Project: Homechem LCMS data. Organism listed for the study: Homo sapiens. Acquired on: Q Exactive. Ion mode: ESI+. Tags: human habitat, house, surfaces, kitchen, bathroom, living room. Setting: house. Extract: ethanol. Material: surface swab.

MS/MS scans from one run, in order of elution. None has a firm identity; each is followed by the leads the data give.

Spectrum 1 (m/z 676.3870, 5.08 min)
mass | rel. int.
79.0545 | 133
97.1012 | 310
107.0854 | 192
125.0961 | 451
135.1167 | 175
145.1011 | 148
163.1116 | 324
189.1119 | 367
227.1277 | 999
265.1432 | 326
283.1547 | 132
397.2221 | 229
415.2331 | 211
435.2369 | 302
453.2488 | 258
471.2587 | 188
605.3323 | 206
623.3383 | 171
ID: By mass alone: 163.1116 C11H15O+, 145.1011 C11H13+, 135.1167 C10H15+, 107.0854 C8H11+, 97.1012 C7H13+, 79.0545 C6H7+.

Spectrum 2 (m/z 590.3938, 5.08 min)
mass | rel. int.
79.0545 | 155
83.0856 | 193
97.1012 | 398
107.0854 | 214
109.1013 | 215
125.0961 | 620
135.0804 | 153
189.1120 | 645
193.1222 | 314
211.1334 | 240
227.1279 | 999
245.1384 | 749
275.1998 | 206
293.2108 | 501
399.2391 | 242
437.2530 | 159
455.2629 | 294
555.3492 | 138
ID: By mass alone: 109.1013 C8H13+, 107.0854 C8H11+, 97.1012 C7H13+, 83.0856 C6H11+, 79.0545 C6H7+.

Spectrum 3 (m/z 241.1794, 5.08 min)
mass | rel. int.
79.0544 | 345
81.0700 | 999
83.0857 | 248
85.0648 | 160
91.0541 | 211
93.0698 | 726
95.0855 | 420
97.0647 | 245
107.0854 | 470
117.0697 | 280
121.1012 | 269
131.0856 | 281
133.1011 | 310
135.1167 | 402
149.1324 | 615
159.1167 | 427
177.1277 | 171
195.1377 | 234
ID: A weak lead: FA 12:2;O ethyl ester, C14H24O3, [M+H]+.
Fragment ions: 79.0544 C6H7+; 81.0700 C6H9+; 83.0857 C6H11+; 85.0648 C5H9O+; 91.0541 C7H7+; 93.0698 C7H9+; 95.0855 C7H11+; 97.0647 C6H9O+; 107.0854 C8H11+; 117.0697 C9H9+; 131.0856 C10H11+; 135.1167 C10H15+; 149.1324 C11H17+ loss of C3H8O3; 159.1167 C12H15+ loss of C2H10O3; 177.1277 C12H17O+ loss of C2H8O2; 195.1377 C12H19O2+ loss of C2H6O

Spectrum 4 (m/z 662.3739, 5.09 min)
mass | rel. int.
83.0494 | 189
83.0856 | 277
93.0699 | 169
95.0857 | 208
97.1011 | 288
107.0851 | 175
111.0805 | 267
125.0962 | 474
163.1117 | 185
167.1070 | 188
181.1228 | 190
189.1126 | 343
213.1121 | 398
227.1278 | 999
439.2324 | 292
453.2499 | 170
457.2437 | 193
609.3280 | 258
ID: Best ion formula, uncertain: C32H56NO13+.
Fragment ions: 83.0494 C5H7O+; 83.0856 C6H11+; 93.0699 C7H9+; 95.0857 C7H11+; 97.1011 C7H13+; 107.0851 C8H11+; 111.0805 C7H11O+; 163.1117 C11H15O+; 167.1070 C10H15O2+; 181.1228 C11H17O2+; 189.1126 C9H17O4+; 213.1121 C11H17O4+; 227.1278 C12H19O4+; 439.2324 C23H35O8+; 453.2499 C24H37O8+; 457.2437 C23H37O9+; 609.3280 C32H49O11+ loss of 2 H2O + NH3

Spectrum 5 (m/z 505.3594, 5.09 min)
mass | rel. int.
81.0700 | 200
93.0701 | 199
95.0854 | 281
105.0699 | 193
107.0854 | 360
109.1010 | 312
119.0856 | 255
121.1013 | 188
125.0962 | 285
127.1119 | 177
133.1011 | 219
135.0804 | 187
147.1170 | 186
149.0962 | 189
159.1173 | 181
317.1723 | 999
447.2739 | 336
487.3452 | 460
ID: By mass alone: 159.1173 C12H15+, 149.0962 C10H13O+, 147.1170 C11H15+, 127.1119 C8H15O+, 119.0856 C9H11+, 109.1010 C8H13+, 107.0854 C8H11+, 105.0699 C8H9+, 95.0854 C7H11+, 93.0701 C7H9+, 81.0700 C6H9+.

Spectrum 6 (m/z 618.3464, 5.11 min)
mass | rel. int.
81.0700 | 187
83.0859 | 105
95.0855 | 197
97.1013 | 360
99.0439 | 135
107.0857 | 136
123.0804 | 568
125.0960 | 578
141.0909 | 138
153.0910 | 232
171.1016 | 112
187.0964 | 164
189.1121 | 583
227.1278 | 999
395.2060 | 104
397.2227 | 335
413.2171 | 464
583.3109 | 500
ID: Losses from the precursor: H2O + NH3 to 583.3109. By mass alone: 171.1016 C9H15O3+, 141.0909 C8H13O2+, 107.0857 C8H11+, 99.0439 C5H7O2+, 97.1013 C7H13+, 95.0855 C7H11+, 83.0859 C6H11+, 81.0700 C6H9+. Candidate ion formulas, none certain: C30H52NO12+ (score 0.17, explains 100%).

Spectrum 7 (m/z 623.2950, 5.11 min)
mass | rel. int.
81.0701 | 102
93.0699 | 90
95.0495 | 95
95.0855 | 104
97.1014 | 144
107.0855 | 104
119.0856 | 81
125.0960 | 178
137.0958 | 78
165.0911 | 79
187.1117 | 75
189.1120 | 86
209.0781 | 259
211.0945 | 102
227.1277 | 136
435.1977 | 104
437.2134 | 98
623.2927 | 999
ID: By mass alone: 137.0958 C9H13O+, 119.0856 C9H11+, 107.0855 C8H11+, 97.1014 C7H13+, 95.0855 C7H11+, 95.0495 C6H7O+, 93.0699 C7H9+, 81.0701 C6H9+. Candidate ion formulas, none certain: C30H49NaO10P+ (score 0.08, explains 100%).

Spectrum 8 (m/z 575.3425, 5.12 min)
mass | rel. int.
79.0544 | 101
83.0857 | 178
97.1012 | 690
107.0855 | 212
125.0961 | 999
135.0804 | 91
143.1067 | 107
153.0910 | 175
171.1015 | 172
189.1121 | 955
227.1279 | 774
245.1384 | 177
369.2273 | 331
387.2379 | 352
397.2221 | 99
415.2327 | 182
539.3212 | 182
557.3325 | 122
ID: Best ion formula, uncertain: C29H51O11+.
Fragment ions: 79.0544 C6H7+; 83.0857 C6H11+; 97.1012 C7H13+; 107.0855 C8H11+; 143.1067 C8H15O2+; 153.0910 C9H13O2+; 171.1015 C9H15O3+; 189.1121 C9H17O4+; 227.1279 C12H19O4+; 245.1384 C12H21O5+; 369.2273 C20H33O6+; 387.2379 C20H35O7+; 397.2221 C21H33O7+; 415.2327 C21H35O8+; 539.3212 C29H47O9+ loss of 2 H2O; 557.3325 C29H49O10+ loss of H2O

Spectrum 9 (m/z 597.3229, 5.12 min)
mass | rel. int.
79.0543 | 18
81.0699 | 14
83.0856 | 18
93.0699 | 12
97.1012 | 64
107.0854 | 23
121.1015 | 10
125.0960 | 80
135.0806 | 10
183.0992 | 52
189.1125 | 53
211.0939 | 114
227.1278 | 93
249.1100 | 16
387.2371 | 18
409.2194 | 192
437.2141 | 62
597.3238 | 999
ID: Best ion formula, uncertain: C29H50NaO11+.
Fragment ions: 79.0543 C6H7+; 81.0699 C6H9+; 83.0856 C6H11+; 93.0699 C7H9+; 97.1012 C7H13+; 107.0854 C8H11+; 183.0992 C8H16NaO3+; 189.1125 C9H17O4+; 211.0939 C9H16NaO4+; 227.1278 C12H19O4+; 249.1100 C12H18NaO4+; 387.2371 C20H35O7+; 409.2194 C20H34NaO7+; 437.2141 C21H34NaO8+; 597.3238 precursor

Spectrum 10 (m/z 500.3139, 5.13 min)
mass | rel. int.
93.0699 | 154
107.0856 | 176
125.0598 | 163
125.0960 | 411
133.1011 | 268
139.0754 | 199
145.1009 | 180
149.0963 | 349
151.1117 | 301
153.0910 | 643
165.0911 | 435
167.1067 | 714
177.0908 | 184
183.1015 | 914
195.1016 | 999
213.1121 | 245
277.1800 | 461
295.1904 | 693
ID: Best ion formula, uncertain: C26H47NO6P+. Another ion of the same compound would help confirm this.
Fragment ions: 93.0699 C7H9+; 107.0856 C8H11+; 125.0598 C7H9O2+; 139.0754 C8H11O2+; 145.1009 C11H13+; 149.0963 C10H13O+; 151.1117 C10H15O+; 153.0910 C9H13O2+; 165.0911 C10H13O2+; 167.1067 C10H15O2+; 177.0908 C11H13O2+; 183.1015 C10H15O3+; 195.1016 C11H15O3+; 277.1800 C17H25O3+

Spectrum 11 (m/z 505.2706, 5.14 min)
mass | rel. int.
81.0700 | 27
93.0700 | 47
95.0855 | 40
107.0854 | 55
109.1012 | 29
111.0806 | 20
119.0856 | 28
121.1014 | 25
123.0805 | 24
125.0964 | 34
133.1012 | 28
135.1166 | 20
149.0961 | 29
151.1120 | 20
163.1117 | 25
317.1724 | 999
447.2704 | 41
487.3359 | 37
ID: By mass alone: 107.0854 C8H11+. Candidate ion formulas, none certain: C23H47KO7P+ (score 0.14, explains 95%).

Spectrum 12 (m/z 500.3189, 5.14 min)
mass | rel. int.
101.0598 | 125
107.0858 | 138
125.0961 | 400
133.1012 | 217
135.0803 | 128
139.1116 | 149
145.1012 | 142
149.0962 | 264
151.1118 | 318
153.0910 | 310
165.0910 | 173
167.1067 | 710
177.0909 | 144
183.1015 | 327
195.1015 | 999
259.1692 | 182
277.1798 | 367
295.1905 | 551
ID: By mass alone: 151.1118 C10H15O+, 149.0962 C10H13O+, 145.1012 C11H13+, 139.1116 C9H15O+, 107.0858 C8H11+, 101.0598 C5H9O2+.

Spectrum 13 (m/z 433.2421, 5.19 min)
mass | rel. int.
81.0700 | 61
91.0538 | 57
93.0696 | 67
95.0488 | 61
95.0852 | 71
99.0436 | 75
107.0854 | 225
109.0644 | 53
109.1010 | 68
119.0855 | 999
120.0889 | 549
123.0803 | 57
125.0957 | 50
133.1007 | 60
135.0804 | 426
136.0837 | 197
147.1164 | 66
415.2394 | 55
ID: Best ion formula, uncertain: C19H38NaO9+. Another ion of the same compound would help confirm this.
Fragment ions: 81.0700 C6H9+; 91.0538 C7H7+; 93.0696 C7H9+; 95.0488 C6H7O+; 95.0852 C7H11+; 99.0436 C5H7O2+; 107.0854 C8H11+; 109.0644 C7H9O+; 109.1010 C8H13+; 119.0855 C9H11+; 147.1164 C11H15+

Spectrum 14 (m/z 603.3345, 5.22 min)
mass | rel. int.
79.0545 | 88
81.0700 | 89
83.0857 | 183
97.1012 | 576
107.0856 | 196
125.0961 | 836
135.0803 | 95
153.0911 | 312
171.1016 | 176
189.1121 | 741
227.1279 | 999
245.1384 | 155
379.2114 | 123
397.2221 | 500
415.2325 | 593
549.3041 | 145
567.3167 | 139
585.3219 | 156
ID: Best ion formula, uncertain: C30H51O12+.
Fragment ions: 79.0545 C6H7+; 81.0700 C6H9+; 83.0857 C6H11+; 97.1012 C7H13+; 107.0856 C8H11+; 153.0911 C9H13O2+; 171.1016 C9H15O3+; 189.1121 C9H17O4+; 227.1279 C12H19O4+; 245.1384 C12H21O5+; 379.2114 C21H31O6+; 397.2221 C21H33O7+; 415.2325 C21H35O8+; 549.3041 C30H45O9+ loss of 3 H2O; 567.3167 C30H47O10+ loss of 2 H2O

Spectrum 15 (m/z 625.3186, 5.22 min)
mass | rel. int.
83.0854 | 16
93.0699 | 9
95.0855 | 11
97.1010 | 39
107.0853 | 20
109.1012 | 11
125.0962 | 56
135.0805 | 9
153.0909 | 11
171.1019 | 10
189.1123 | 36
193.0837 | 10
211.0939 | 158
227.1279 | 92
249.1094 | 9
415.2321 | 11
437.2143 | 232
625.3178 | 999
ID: Best ion formula, uncertain: C30H50NaO12+.
Fragment ions: 83.0854 C6H11+; 95.0855 C7H11+; 97.1010 C7H13+; 107.0853 C8H11+; 109.1012 C8H13+; 153.0909 C9H13O2+; 171.1019 C9H15O3+; 189.1123 C9H17O4+; 193.0837 C9H14NaO3+; 211.0939 C9H16NaO4+; 227.1279 C12H19O4+; 415.2321 C21H35O8+; 437.2143 C21H34NaO8+; 625.3178 precursor

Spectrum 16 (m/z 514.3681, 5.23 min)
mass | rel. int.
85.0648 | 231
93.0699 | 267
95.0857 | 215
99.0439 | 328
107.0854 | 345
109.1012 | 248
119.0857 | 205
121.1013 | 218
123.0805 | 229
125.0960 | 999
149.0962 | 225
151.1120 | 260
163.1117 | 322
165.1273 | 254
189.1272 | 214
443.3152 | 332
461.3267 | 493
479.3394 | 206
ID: By mass alone: 165.1273 C11H17O+, 163.1117 C11H15O+, 151.1120 C10H15O+, 149.0962 C10H13O+, 119.0857 C9H11+, 109.1012 C8H13+, 107.0854 C8H11+, 99.0439 C5H7O2+, 95.0857 C7H11+, 93.0699 C7H9+, 85.0648 C5H9O+.

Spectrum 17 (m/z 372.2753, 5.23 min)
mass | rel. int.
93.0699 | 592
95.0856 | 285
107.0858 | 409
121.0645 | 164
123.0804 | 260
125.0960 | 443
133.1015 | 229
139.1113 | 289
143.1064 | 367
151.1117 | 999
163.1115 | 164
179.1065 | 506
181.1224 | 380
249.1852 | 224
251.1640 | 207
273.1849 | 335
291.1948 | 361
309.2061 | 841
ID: Candidate ion formulas, none certain: C20H38NO5+ (score 0.57, explains 92%). If C20H38NO5+: fragments: 309.2061 C18H29O4+, 291.1948 C18H27O3+, 273.1849 C18H25O2+, 181.1224 C11H17O2+, 179.1065 C11H15O2+, 163.1115 C11H15O+, 151.1117 C10H15O+, 143.1064 C8H15O2+, 139.1113 C9H15O+, 121.0645 C8H9O+, 107.0858 C8H11+, 95.0856 C7H11+, 93.0699 C7H9+.

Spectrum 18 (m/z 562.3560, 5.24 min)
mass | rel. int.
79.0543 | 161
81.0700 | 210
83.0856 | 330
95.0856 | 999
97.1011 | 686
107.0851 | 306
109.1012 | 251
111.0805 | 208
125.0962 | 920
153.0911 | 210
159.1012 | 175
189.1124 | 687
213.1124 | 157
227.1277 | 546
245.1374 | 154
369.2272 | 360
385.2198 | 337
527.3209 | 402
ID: Best ion formula, uncertain: C28H52NO10+.
Fragment ions: 79.0543 C6H7+; 81.0700 C6H9+; 83.0856 C6H11+; 95.0856 C7H11+; 97.1011 C7H13+; 107.0851 C8H11+; 109.1012 C8H13+; 111.0805 C7H11O+; 153.0911 C9H13O2+; 159.1012 C8H15O3+; 189.1124 C9H17O4+; 213.1124 C11H17O4+; 227.1277 C12H19O4+; 245.1374 C12H21O5+; 369.2272 C20H33O6+; 527.3209 C28H47O9+ loss of H2O + NH3

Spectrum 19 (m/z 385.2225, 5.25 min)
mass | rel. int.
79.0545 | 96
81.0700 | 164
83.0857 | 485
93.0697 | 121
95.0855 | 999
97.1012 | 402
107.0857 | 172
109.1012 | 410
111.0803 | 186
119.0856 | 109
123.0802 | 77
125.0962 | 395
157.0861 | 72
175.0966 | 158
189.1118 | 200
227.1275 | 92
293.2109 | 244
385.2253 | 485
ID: Candidate ion formulas, none certain: C20H33O7+ (score 0.88, explains 100%). If C20H33O7+: assigned ions: 293.2109 C18H29O3+, 227.1275 C12H19O4+, 189.1118 C9H17O4+, 175.0966 C8H15O4+, 157.0861 C8H13O3+, 119.0856 C9H11+, 111.0803 C7H11O+, 109.1012 C8H13+, 107.0857 C8H11+, 97.1012 C7H13+, 95.0855 C7H11+, 93.0697 C7H9+, 83.0857 C6H11+, 81.0700 C6H9+, 79.0545 C6H7+.

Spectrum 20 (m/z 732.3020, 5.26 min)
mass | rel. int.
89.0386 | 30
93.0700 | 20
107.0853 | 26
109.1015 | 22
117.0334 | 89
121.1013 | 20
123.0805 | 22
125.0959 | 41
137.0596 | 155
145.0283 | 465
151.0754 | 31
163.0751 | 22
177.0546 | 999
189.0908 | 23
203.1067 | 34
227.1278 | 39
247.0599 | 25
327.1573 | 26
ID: [M+NH4]+ of C40H42O12; best candidate, uncertain: COc1cc(C=CC(=O)OCC(Cc2ccc(O)c(OC)c2)C(COC(=O)C=Cc2ccc(O)c(OC)c2)Cc2ccc(O)c(OC)c2)ccc1O. Likely class: Dibenzylbutane lignans.
Ranked candidates for C40H42O12 [M+NH4]+: COc1cc(C=CC(=O)OCC(Cc2ccc(O)c(OC)c2)C(COC(=O)C=Cc2ccc(O)c(OC)c2)Cc2ccc(O)c(OC)c2)ccc1O: 63%; COc1ccc(C=CC(=O)OCC(Cc2ccc(O)c(OC)c2)C(COC(=O)C=Cc2ccc(O)c(OC)c2)Cc2ccc(O)c(OC)c2)cc1O: 7%; something else: 30%
Fragment ions: 117.0334 C8H5O+; 137.0596 C8H9O2+; 145.0283 C9H5O2+; 177.0546 C10H9O3+

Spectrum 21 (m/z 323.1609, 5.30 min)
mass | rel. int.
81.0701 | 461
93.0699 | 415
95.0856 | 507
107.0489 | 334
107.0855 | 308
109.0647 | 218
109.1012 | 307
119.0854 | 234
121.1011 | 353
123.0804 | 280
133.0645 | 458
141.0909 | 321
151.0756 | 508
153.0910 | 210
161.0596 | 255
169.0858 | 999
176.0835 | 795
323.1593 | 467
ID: Best ion formula, uncertain: C16H23N2O5+. The call may need more than this one scan.
Fragment ions: 81.0701 C6H9+; 93.0699 C7H9+; 95.0856 C7H11+; 107.0489 C7H7O+; 107.0855 C8H11+; 109.0647 C7H9O+; 109.1012 C8H13+; 119.0854 C9H11+; 133.0645 C9H9O+; 141.0909 C8H13O2+; 151.0756 C9H11O2+; 153.0910 C9H13O2+; 161.0596 C10H9O2+; 169.0858 C9H13O3+; 176.0835 C11H12O2+•; 323.1593 precursor

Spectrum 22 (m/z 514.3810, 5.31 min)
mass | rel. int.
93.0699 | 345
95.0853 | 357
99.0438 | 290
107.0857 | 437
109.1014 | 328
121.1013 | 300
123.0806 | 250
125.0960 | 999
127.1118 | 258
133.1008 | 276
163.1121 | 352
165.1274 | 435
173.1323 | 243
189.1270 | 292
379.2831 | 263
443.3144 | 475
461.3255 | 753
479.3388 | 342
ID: By mass alone: 173.1323 C13H17+, 165.1274 C11H17O+, 163.1121 C11H15O+, 127.1118 C8H15O+, 109.1014 C8H13+, 107.0857 C8H11+, 99.0438 C5H7O2+, 95.0853 C7H11+, 93.0699 C7H9+.

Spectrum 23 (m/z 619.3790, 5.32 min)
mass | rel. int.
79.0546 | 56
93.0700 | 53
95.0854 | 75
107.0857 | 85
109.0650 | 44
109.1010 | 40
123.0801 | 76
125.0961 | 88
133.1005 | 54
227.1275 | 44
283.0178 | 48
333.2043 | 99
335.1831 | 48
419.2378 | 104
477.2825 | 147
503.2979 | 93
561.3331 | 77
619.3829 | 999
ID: Best ion formula, uncertain: C33H56NaO9+. A better scan would help confirm this.
Fragment ions: 79.0546 C6H7+; 93.0700 C7H9+; 95.0854 C7H11+; 107.0857 C8H11+; 109.0650 C7H9O+; 109.1010 C8H13+; 227.1275 C12H19O4+; 333.2043 C18H30NaO4+; 335.1831 C17H28NaO5+; 477.2825 C25H42NaO7+; 503.2979 C27H44NaO7+; 619.3829 precursor

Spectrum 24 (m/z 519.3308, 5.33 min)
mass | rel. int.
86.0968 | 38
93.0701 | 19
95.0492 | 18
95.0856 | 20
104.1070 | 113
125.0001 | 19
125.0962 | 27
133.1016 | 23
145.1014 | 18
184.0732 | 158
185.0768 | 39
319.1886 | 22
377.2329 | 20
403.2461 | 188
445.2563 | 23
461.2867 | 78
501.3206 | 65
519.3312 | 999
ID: Losses from the precursor: H2O to 501.3206. By mass alone: 145.1014 C11H13+, 104.1070 C5H14NO+, 95.0856 C7H11+, 95.0492 C6H7O+, 93.0701 C7H9+, 86.0968 C5H12N+. Candidate ion formulas, none certain: C29H44N4NaO3+ (score 0.10, explains 90%).

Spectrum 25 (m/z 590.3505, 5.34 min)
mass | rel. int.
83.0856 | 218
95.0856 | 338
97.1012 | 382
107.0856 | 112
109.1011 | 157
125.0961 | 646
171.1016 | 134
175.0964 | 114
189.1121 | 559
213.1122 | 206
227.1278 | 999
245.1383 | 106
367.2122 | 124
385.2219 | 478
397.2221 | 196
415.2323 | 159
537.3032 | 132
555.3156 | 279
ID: By mass alone: 171.1016 C9H15O3+, 109.1011 C8H13+, 107.0856 C8H11+, 97.1012 C7H13+, 95.0856 C7H11+, 83.0856 C6H11+.
